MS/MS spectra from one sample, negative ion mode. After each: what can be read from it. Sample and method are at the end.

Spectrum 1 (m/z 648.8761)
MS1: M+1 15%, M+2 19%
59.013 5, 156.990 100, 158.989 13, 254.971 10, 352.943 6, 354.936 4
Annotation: Reads as salt cluster ion (C11H13O18Na6K2-). Elutes at 4.3 min.

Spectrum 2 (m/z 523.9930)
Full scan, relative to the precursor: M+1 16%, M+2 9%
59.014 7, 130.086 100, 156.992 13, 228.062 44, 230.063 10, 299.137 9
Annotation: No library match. Formula candidates: C12H15NO20P- (score 0.48, explains 87%). Small ions: 59.014 C2H3O2-. Elutes at 4.2 min.

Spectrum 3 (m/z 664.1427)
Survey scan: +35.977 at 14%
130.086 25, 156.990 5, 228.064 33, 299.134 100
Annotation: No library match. Formula candidates: C29H31NO15P- (score 0.13, explains 100%). Elutes at 4.2 min.

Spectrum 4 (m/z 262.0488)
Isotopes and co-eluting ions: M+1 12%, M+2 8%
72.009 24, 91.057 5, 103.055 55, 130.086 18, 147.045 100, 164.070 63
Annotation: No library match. Formula candidates: C9H13NO6P- (score 0.85, explains 94%); C10H13ClNO5- (score 0.15, explains 94%). If right, neutral C9H14NO6P, [M-H]-. Under C9H13NO6P-: peaks explained: 130.086 C6H12NO2-, 103.055 C8H7-, 72.009 C2H2NO2-. Elutes at 4.2 min.

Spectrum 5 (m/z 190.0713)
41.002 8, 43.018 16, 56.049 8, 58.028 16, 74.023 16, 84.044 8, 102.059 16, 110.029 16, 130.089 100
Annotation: Composition C7H12NO5-; not identified further. A better scan would help confirm this. Much of the strong signal is not assigned to this ion. Elutes at 4.2 min.

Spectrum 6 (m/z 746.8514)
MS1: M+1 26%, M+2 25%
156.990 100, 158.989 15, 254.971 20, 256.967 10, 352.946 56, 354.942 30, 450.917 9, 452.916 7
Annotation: Reads as salt cluster ion (C11H16O22PNa6K2-). Elutes at 4.3 min.

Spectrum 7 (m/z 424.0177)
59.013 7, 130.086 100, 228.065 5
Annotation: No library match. Formula candidates: C17H14NO8S2- (score 0.41, explains 100%). Small ions: 59.013 C2H3O2-. Elutes at 4.2 min.

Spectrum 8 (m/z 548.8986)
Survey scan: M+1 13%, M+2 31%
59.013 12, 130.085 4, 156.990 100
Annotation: Reads as salt cluster ion (C6H8O14F6P2Na3-). Elutes at 4.3 min.

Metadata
Organism: Homo sapiens
Acquired on: ABI Sciex 6600 TripleTOF
Preparation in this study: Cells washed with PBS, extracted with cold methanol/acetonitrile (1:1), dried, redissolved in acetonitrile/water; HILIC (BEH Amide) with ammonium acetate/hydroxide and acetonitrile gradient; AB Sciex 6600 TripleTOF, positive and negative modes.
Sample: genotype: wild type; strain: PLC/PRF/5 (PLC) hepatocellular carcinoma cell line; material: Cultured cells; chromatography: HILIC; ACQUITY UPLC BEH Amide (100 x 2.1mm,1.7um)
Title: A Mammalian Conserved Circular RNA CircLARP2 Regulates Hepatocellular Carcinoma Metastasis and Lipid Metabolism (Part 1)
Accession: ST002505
